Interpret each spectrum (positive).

add_spectrum(title=1, chargeState="1+", precursorMz=437.1935, peak_list={56.0567: 0.01, 90.9774: 0.01, 115.1429: 0.01, 137.0142: 0.01, 155.8852: 0.01, 210.2049: 0.01, 223.9775: 0.01, 303.1204: (0.12, "C15H20NaO5+ (loss of C9H10O)"), 347.7805: 0.01, 437.1943: (1.00, "precursor")})
Ion formula probably C24H30NaO6+. Retention time: 9.8 min.

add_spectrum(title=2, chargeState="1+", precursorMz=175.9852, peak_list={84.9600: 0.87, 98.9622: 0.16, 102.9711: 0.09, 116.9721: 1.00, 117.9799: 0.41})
Reads as inorganic or metal-containing ion. Retention time: 9.9 min.

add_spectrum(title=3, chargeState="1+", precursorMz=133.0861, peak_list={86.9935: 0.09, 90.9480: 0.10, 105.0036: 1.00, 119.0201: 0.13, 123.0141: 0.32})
Ion formula probably C6H13O3+. Some main peaks are unassigned, so the spectrum may be mixed. Retention time: 6.1 min.

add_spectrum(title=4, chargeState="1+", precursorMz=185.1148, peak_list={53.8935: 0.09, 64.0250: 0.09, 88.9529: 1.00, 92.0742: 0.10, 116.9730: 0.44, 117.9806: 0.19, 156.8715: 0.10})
Reads as inorganic or metal-containing ion. Retention time: 9.3 min.

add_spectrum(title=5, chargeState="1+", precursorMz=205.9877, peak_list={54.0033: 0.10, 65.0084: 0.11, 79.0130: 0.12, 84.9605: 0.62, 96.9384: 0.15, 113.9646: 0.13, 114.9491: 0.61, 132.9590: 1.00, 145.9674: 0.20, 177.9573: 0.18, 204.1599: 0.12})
Reads as inorganic or metal-containing ion. Retention time: 9.0 min.

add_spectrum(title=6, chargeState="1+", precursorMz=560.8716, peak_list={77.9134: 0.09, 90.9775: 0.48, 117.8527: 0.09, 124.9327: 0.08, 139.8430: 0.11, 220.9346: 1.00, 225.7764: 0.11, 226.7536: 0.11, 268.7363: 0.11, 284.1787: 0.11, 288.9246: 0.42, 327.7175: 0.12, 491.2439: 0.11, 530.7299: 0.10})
Reads as inorganic or metal-containing ion. Retention time: 9.1 min.

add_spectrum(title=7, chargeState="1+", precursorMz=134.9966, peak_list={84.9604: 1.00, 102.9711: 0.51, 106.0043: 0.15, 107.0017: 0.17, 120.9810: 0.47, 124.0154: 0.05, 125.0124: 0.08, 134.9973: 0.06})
Reads as metal adduct ion. Retention time: 6.3 min.

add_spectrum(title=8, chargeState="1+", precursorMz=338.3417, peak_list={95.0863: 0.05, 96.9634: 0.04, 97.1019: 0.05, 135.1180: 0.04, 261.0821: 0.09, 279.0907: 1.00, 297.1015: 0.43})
Ion formula probably C22H44NO+. The call may need more than this one scan. Some main peaks are unassigned, so the spectrum may be mixed. Retention time: 9.2 min.

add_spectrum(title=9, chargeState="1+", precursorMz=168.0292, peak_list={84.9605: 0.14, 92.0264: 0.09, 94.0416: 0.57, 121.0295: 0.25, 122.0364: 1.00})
The ion is C7H6NO4+. Retention time: 4.8 min.

add_spectrum(title=10, chargeState="1+", precursorMz=279.1591, peak_list={67.9477: 0.04, 84.9604: 0.09, 108.8448: 0.06, 149.0236: (1.00, "C8H5O3+ (loss of C8H18O)"), 158.9287: 0.07, 162.1599: 0.05, 176.9396: 0.09, 183.8613: 0.04, 204.9349: 0.05, 219.0588: 0.06})
C16H23O4+; most likely C16H22O4 as [M+H]+. No structure assigned. Class: Benzene and substituted derivatives. Retention time: 8.1 min.
Possible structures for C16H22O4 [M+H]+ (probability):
  Dibutyl phthalate, CCCCOC(=O)c1ccccc1C(=O)OCCCC 0.30
  Diisobutyl phthalate, CC(C)COC(=O)c1ccccc1C(=O)OCC(C)C 0.08
  something else 0.62

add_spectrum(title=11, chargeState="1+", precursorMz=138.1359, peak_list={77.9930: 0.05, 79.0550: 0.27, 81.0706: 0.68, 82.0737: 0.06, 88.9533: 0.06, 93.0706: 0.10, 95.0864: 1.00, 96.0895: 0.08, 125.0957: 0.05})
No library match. Formula: undetermined. Retention time: 7.1 min.

add_spectrum(title=12, chargeState="1+", precursorMz=453.1251, peak_list={181.0610: (1.00, "C8H9N2O3+"), 210.0396: (0.10, "C9H8NO5+"), 227.0681: 0.09})
Tentatively 3-nitro-l-tyrosine, NC(Cc1ccc(O)c([N+](=O)[O-])c1)C(=O)O (C9H10N2O5, [2M+H]+). Class: Carboxylic acids and derivatives. Another ion of the same compound would help confirm this. Retention time: 4.8 min.

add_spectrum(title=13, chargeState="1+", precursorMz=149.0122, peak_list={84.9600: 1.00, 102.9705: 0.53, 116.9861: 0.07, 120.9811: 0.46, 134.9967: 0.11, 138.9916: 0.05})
Reads as inorganic or metal-containing ion. Retention time: 8.3 min.

add_spectrum(title=14, chargeState="1+", precursorMz=355.1652, peak_list={83.0607: (1.00, "C4H7N2+"), 119.0497: (0.05, "C8H7O+"), 219.1134: (0.49, "C12H15N2O2+ (loss of C8H8O2)"), 230.9607: 0.05, 355.1654: (0.35, "precursor")})
C20H23N2O4+; most likely C20H22N2O4 as [M+H]+. No structure assigned. Retention time: 5.1 min.

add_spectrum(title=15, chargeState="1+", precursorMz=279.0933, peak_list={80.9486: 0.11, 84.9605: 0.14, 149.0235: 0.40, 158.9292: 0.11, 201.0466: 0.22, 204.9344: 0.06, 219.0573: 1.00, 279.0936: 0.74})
The ion is C18H16OP+. Some main peaks are unassigned, so the spectrum may be mixed. Retention time: 9.5 min.

add_spectrum(title=16, chargeState="1+", precursorMz=311.1853, peak_list={111.0449: (0.09, "C6H7O2+"), 125.8590: 0.06, 153.0557: (0.19, "C8H9O3+ (loss of C9H18O2)"), 209.1174: (1.00, "C12H17O3+ (loss of C5H10O2)"), 237.1130: (0.05, "C13H17O4+ (loss of C4H10O)")})
Ion formula probably C17H27O5+. Retention time: 9.6 min.

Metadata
Acquired on: Thermo Fusion
Sample: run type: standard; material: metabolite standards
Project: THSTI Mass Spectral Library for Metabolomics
Tags: metabolomics, standards
